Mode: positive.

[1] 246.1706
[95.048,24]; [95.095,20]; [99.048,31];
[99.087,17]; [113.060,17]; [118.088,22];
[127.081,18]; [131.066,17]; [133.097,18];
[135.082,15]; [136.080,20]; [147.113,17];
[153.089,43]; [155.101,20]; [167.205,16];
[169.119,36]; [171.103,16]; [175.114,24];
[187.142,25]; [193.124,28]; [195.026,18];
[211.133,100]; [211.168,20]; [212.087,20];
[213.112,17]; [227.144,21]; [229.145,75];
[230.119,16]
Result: The ion is C12H24NO4+. Some main peaks are unassigned, so the spectrum may be mixed. tR 140 s.

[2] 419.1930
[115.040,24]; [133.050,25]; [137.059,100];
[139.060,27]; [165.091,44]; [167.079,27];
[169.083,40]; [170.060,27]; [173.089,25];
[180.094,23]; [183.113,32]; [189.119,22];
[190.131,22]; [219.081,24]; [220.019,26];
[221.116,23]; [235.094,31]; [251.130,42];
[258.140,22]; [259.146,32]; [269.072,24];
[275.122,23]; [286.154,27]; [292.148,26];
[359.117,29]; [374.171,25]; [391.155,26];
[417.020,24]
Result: Losses from the precursor: CH3NO to 374.171. No formula scored well. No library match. tR 140 s.

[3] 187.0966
[79.054,4] [C6H7+]; [95.017,4]; [95.085,16] [C7H11+ loss of C2H4O4];
[95.131,5]; [105.070,10] [C8H9+ loss of CH6O4]; [113.062,5];
[123.080,50] [C8H11O+ loss of CH2O2 + H2O]; [123.101,4]; [124.087,5];
[133.067,5]; [139.027,4]; [141.091,37] [C8H13O2+ loss of CH2O2];
[142.085,4]; [149.985,4]; [151.076,23] [C9H11O2+ loss of 2 H2O];
[153.079,5]; [153.095,8]; [159.104,6];
[168.134,4]; [169.036,5]; [169.087,50] [C9H13O3+ loss of H2O];
[170.089,9]; [171.049,6]; [171.074,5];
[171.101,12]; [172.105,4]; [176.089,4];
[187.097,100] [precursor]
Result: C9H15O4+; most likely C9H14O4 as [M+H]+. No structure assigned. Confidence 0.88. tR 145 s.

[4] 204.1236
[91.052,10]; [95.090,8]; [105.069,7] [C8H9+ loss of CH9NO4];
[122.060,5] [C7H8NO+ loss of C2H10O3]; [123.083,6]; [124.072,10];
[133.106,8]; [141.077,8]; [141.093,13];
[151.075,8] [C9H11O2+ loss of 2 H2O + NH3]; [159.103,23] [C8H15O3+ loss of CH3NO]; [163.078,8];
[168.108,7]; [169.065,4]; [169.086,19] [C9H13O3+ loss of H2O + NH3];
[169.119,6]; [170.084,8]; [177.126,8];
[185.115,7]; [187.006,5]; [187.097,100] [C9H15O4+ loss of NH3];
[188.104,14]; [188.192,2]; [188.772,3];
[204.126,22]
Result: Best ion formula, uncertain: C9H18NO4+. Confidence 0.68. tR 146 s.

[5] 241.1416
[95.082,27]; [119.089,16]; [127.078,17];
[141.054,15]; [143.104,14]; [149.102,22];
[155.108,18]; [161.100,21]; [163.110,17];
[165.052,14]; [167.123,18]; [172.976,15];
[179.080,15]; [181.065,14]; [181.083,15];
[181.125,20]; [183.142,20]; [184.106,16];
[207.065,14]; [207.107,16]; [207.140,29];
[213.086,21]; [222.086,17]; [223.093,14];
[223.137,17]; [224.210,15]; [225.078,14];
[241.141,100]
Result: Best ion formula, uncertain: C13H21O4+. A better scan would help confirm this. Some main peaks are unassigned, so the spectrum may be mixed. tR 146 s.

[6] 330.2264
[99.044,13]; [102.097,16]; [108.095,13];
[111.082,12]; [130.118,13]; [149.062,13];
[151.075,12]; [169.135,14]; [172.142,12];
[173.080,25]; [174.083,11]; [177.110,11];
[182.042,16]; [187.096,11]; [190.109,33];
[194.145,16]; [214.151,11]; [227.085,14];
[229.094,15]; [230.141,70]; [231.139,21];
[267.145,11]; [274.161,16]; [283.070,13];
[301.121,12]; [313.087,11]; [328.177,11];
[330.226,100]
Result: Best ion formula, uncertain: C17H32NO5+. A better scan would help confirm this. tR 146 s.

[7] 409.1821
[123.114,10]; [128.104,10]; [142.063,10];
[147.082,13] [C10H11O+]; [167.072,11] [C9H11O3+]; [173.157,11];
[181.062,10]; [189.130,10]; [193.117,11];
[194.089,10]; [195.126,11]; [203.049,11];
[209.075,20]; [209.113,12] [C10H18NaO3+]; [212.879,10];
[221.079,20]; [223.096,22]; [257.076,11];
[268.083,33]; [269.098,17] [C11H18NaO6+]; [270.085,10];
[278.162,12]; [279.111,11] [C11H19O8+]; [364.078,12];
[365.196,15] [C18H30NaO6+ loss of CO2]; [390.175,11]; [394.154,11];
[409.183,100] [precursor]
Result: C19H30NaO8+; most likely C19H30O8 as [M+Na]+. No structure assigned. Another ion of the same compound would help confirm this. Confidence 0.73. tR 147 s.

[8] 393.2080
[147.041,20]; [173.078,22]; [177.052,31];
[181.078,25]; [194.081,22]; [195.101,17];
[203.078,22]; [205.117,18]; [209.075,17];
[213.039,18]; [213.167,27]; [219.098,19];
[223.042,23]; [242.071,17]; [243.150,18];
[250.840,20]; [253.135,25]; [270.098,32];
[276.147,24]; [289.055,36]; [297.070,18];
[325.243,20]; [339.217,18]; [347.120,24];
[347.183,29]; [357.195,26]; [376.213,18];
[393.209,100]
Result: Best ion formula, uncertain: C16H34NaO9+. Another ion of the same compound would help confirm this. Some main peaks are unassigned, so the spectrum may be mixed. tR 149 s.

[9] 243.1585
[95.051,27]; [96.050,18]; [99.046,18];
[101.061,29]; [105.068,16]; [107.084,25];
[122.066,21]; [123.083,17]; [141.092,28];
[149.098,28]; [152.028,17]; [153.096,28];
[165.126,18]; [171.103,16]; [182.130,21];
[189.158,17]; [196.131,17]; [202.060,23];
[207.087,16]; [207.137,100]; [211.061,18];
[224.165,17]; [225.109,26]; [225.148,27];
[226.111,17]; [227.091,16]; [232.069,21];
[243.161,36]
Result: Best ion formula, uncertain: C13H23O4+. tR 150 s.

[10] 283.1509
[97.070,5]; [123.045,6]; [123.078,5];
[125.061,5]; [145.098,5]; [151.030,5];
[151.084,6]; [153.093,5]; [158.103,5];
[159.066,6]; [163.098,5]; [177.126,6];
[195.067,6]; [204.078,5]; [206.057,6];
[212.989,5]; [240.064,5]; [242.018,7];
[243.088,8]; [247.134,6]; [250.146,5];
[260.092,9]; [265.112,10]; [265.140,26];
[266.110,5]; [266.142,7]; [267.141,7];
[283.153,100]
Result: Best ion formula, uncertain: C15H23O5+. A better scan would help confirm this. tR 151 s.

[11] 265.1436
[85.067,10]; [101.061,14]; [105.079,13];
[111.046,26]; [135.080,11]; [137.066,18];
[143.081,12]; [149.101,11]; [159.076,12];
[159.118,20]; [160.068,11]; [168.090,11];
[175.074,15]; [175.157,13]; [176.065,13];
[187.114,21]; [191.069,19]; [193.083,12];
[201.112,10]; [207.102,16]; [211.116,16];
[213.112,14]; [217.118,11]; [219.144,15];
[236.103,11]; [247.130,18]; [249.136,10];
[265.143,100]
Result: C15H21O4+; most likely C15H20O4 as [M+H]+. No structure assigned. tR 153 s.

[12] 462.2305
[97.068,17]; [113.062,17] [C6H9O2+]; [119.079,21];
[143.086,17] [C11H11+]; [145.051,20] [C6H9O4+]; [149.059,16] [C9H9O2+];
[151.038,16] [C8H7O3+]; [153.121,27]; [153.140,20];
[155.103,16]; [158.071,16]; [175.049,16];
[181.047,19] [C9H9O4+]; [189.133,20]; [193.084,16];
[199.107,17]; [224.102,16]; [235.087,16];
[247.134,55] [C15H19O3+]; [249.077,20] [C13H13O5+]; [265.145,100] [C15H21O4+];
[266.146,19]; [283.155,27] [C15H23O5+]; [296.117,16];
[306.104,16]; [392.203,17]; [407.197,17];
[442.247,19]
Result: Best ion formula, uncertain: C21H36NO10+. A better scan would help confirm this. Confidence 0.79. tR 153 s.

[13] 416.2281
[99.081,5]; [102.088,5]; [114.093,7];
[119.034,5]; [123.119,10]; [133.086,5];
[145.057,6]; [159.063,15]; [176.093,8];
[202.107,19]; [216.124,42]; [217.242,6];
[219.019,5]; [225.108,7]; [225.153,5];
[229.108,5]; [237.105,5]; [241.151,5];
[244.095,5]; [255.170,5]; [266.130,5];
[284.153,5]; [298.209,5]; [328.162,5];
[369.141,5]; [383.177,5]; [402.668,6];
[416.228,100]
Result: The ion is C20H34NO8+. A better scan would help confirm this. tR 154 s.

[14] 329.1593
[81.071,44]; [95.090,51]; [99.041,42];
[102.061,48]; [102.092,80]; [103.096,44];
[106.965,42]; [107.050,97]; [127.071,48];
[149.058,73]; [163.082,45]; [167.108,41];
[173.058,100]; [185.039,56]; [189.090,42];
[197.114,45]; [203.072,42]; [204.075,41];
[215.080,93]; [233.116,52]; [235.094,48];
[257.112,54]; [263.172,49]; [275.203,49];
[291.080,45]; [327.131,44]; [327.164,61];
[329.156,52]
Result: Best ion formula, uncertain: C16H25O7+. A better scan would help confirm this. Some main peaks are unassigned, so the spectrum may be mixed. tR 156 s.

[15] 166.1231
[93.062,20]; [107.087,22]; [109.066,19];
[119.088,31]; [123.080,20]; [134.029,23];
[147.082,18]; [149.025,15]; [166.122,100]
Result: Best ion formula, uncertain: C10H16NO+. A better scan would help confirm this. tR 157 s.

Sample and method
Acquired on: maXis
Study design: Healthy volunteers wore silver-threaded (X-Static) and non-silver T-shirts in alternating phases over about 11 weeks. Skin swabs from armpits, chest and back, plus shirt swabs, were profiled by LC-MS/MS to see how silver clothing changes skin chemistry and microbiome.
Run type: blank
Method: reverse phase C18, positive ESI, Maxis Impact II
Dataset: Lululemon clothes study
Tags: clothes, beauty
MassIVE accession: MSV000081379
